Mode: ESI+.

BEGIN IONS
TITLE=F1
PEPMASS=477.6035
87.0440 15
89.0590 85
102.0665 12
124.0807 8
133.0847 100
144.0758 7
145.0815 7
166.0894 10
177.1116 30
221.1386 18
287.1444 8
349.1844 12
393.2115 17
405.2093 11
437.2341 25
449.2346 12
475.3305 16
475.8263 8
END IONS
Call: Low-mass fragments fit 144.0758 C5H10N3O2+, 89.0590 C4H9O2+, 87.0440 C4H7O2+. Commonly read as 89.0590 (polyethylene glycol unit), though other structures fit. RT = 256 s

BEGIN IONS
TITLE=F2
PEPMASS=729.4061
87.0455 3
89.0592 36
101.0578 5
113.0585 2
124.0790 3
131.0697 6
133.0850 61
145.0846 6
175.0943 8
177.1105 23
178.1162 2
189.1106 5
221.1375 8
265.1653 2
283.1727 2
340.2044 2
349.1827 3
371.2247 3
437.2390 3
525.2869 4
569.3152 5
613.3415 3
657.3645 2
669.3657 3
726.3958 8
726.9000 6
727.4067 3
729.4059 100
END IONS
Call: Low-mass fragments fit 133.0850 C6H13O3+, 131.0697 C6H11O3+, 89.0592 C4H9O2+. Commonly read as 133.0850 (polyethylene glycol unit), 89.0592 (polyethylene glycol unit), though other structures fit. RT = 258 s

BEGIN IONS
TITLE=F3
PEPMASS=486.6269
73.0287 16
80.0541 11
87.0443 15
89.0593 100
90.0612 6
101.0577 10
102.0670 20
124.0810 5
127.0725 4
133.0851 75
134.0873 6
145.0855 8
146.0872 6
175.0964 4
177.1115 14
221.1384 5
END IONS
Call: Low-mass fragments fit 145.0855 C7H13O3+, 133.0851 C6H13O3+, 89.0593 C4H9O2+. Commonly read as 133.0851 (polyethylene glycol unit), 89.0593 (polyethylene glycol unit), though other structures fit. RT = 259 s

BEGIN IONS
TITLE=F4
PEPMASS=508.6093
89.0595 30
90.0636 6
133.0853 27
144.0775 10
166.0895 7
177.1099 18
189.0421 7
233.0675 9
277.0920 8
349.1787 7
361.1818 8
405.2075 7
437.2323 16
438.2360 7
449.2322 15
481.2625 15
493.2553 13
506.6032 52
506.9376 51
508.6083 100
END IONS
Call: Low-mass fragments fit 133.0853 C6H13O3+, 89.0595 C4H9O2+. Commonly read as 133.0853 (polyethylene glycol unit), 89.0595 (polyethylene glycol unit), though other structures fit. RT = 259 s

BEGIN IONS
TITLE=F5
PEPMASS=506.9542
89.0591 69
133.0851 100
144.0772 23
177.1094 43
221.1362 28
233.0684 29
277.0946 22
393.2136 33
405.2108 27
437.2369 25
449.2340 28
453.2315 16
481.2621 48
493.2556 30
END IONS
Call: Low-mass fragments fit 133.0851 C6H13O3+, 89.0591 C4H9O2+. Commonly read as 133.0851 (polyethylene glycol unit), 89.0591 (polyethylene glycol unit), though other structures fit. RT = 259 s

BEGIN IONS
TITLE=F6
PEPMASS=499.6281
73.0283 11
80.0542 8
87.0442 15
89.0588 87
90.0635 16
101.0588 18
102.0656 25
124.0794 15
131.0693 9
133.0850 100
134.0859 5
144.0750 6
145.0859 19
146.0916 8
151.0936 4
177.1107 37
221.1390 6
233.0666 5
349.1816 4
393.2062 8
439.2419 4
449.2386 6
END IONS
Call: Low-mass fragments fit 133.0850 C6H13O3+, 131.0693 C6H11O3+, 102.0656 C3H8N3O+, 89.0588 C4H9O2+, 87.0442 C4H7O2+, 73.0283 C3H5O2+. Commonly read as 133.0850 (polyethylene glycol unit), 89.0588 (polyethylene glycol unit), though other structures fit. RT = 260 s

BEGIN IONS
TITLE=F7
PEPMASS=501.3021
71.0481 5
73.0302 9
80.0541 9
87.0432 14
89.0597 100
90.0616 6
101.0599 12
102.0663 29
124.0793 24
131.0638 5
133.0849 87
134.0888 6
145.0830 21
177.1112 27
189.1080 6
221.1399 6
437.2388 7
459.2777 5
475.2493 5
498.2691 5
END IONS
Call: Low-mass fragments fit 133.0849 C6H13O3+, 89.0597 C4H9O2+, 87.0432 C4H7O2+. Commonly read as 133.0849 (polyethylene glycol unit), 89.0597 (polyethylene glycol unit), though other structures fit. RT = 260 s

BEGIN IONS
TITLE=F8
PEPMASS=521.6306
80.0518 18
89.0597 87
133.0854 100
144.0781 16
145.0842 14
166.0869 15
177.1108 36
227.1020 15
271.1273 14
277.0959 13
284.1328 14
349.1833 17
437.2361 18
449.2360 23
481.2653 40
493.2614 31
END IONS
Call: Low-mass fragments fit 133.0854 C6H13O3+, 89.0597 C4H9O2+. Commonly read as 133.0854 (polyethylene glycol unit), 89.0597 (polyethylene glycol unit), though other structures fit. RT = 261 s

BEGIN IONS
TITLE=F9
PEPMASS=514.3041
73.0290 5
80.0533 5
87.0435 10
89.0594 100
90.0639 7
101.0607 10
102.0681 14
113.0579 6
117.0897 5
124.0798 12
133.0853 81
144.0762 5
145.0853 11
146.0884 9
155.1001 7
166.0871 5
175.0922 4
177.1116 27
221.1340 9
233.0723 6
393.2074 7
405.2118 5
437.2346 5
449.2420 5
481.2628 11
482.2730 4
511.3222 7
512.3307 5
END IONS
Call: Low-mass fragments fit 145.0853 C7H13O3+, 133.0853 C6H13O3+, 89.0594 C4H9O2+, 87.0435 C4H7O2+. Commonly read as 133.0853 (polyethylene glycol unit), 89.0594 (polyethylene glycol unit), though other structures fit. RT = 261 s

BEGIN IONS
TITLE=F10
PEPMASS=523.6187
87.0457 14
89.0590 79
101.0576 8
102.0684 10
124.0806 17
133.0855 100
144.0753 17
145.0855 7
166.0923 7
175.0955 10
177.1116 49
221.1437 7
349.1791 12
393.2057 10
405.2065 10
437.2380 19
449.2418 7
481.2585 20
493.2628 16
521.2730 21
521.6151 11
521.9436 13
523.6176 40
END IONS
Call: Low-mass fragments fit 145.0855 C7H13O3+, 133.0855 C6H13O3+, 89.0590 C4H9O2+. Commonly read as 133.0855 (polyethylene glycol unit), 89.0590 (polyethylene glycol unit), though other structures fit. RT = 261 s

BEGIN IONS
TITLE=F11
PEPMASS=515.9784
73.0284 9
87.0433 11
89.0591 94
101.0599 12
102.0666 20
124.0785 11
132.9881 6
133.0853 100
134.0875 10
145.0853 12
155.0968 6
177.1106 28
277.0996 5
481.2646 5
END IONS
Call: Low-mass fragments fit 145.0853 C7H13O3+, 133.0853 C6H13O3+, 89.0591 C4H9O2+, 87.0433 C4H7O2+, 73.0284 C3H5O2+. Commonly read as 133.0853 (polyethylene glycol unit), 89.0591 (polyethylene glycol unit), though other structures fit. RT = 262 s

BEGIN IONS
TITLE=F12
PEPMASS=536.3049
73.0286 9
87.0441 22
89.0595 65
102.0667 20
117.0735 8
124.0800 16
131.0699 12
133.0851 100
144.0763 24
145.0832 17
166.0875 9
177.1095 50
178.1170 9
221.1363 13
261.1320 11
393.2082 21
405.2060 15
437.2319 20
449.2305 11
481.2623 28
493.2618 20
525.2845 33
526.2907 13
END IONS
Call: Ion formula probably C23H47NNaO11+. This ion alone may not settle the call. RT = 263 s.
Peak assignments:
  481.2623: C22H41O11+ (CH6NNa lost)
  393.2082: C16H34NaO9+
  261.1320: C12H21O6+
  133.0851: C6H13O3+
  131.0699: C6H11O3+
  89.0595: C4H9O2+
  87.0441: C4H7O2+
  73.0286: C3H5O2+

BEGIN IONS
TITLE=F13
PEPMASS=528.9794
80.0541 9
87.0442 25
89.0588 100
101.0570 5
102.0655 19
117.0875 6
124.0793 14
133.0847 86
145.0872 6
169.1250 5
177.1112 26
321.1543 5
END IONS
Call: Low-mass fragments fit 102.0655 C3H8N3O+, 89.0588 C4H9O2+, 87.0442 C4H7O2+. Commonly read as 89.0588 (polyethylene glycol unit), though other structures fit. RT = 263 s

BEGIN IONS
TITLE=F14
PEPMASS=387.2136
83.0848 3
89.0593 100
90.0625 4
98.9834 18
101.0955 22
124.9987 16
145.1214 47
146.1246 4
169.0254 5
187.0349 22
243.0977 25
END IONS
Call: [M+H]+ of C16H35O8P, probably bis[2-(2-butoxyethoxy)ethyl] hydrogen phosphate, CCCCOCCOCCOP(=O)(O)OCCOCCOCCCC. Likely class: Organic phosphoric acids and derivatives. RT = 270 s.
Chance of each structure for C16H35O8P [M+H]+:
  bis[2-(2-butoxyethoxy)ethyl] hydrogen phosphate, CCCCOCCOCCOP(=O)(O)OCCOCCOCCCC, p=0.70
  other, p=0.30
Peak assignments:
  243.0977: C8H20O6P+ from *OP(=O)(O)OCCOCCOCCCC
  187.0349: C4H12O6P+
  169.0254: C4H10O5P+
  145.1214: C8H17O2+ from *CCOCCOCCCC
  124.9987: C2H6O4P+
  101.0955: C6H13O+ from *CCOCCCC
  98.9834: H4O4P+
  89.0593: C4H9O2+

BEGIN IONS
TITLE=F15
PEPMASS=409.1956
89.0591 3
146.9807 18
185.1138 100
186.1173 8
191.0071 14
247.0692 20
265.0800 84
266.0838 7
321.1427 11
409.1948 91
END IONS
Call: Tentatively bis[2-(2-butoxyethoxy)ethyl] hydrogen phosphate, CCCCOCCOCCOP(=O)(O)OCCOCCOCCCC (C16H35O8P, [M+Na]+). Likely class: Organic phosphoric acids and derivatives. RT = 270 s.
Chance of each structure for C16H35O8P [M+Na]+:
  bis[2-(2-butoxyethoxy)ethyl] hydrogen phosphate, CCCCOCCOCCOP(=O)(O)OCCOCCOCCCC, p=0.69
  other, p=0.31
Peak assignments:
  409.1948: precursor
  321.1427: C12H27NaO6P+ (C4H8O2 lost)
  265.0800: C8H19NaO6P+
  247.0692: C8H17NaO5P+
  191.0071: C4H9NaO5P+
  185.1138: C8H18NaO3+
  146.9807: C2H5NaO4P+

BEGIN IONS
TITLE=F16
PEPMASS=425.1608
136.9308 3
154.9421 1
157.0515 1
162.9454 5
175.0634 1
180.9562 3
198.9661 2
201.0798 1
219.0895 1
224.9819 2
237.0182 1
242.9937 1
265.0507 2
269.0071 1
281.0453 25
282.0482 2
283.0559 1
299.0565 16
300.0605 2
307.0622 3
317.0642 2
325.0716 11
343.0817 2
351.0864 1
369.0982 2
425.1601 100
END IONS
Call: Reads as metal adduct ion. RT = 271 s

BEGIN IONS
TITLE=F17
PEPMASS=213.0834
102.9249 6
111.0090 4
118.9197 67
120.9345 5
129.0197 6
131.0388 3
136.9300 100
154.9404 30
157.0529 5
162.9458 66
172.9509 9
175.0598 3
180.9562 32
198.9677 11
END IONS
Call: Reads as inorganic or metal-containing ion. RT = 271 s

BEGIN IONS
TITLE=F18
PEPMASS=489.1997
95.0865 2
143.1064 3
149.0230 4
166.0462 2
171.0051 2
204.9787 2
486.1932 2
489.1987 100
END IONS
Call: Ion formula probably C26H30N2NaO6+. A better scan would help confirm this. RT = 295 s.
Peak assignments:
  489.1987: precursor
  166.0462: C6H9NNaO3+
  149.0230: C8H5O3+
  143.1064: C8H15O2+

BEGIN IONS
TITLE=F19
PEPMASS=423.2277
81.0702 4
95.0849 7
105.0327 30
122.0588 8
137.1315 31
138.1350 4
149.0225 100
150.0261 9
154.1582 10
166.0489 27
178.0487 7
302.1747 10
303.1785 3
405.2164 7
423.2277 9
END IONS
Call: Ion C25H31N2O4+, likely [M+H]+ of C25H30N2O4; structure open. Likely class: Benzene and substituted derivatives. RT = 316 s.
Peak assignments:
  423.2277: precursor
  405.2164: C25H29N2O3+ (H2O lost)
  302.1747: C18H24NO3+
  178.0487: C9H8NO3+
  166.0489: C8H8NO3+
  154.1582: C10H20N+
  149.0225: C8H5O3+
  137.1315: C10H17+
  122.0588: C7H8NO+
  105.0327: C7H5O+
  95.0849: C7H11+

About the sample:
Source given for the study: Marine Sediment
Instrument: impact
Method: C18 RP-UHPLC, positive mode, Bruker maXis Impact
Material: marine reef sediment
Extract: 50% methanol
Title: SEED Sediment Samples Dec 2018
MassIVE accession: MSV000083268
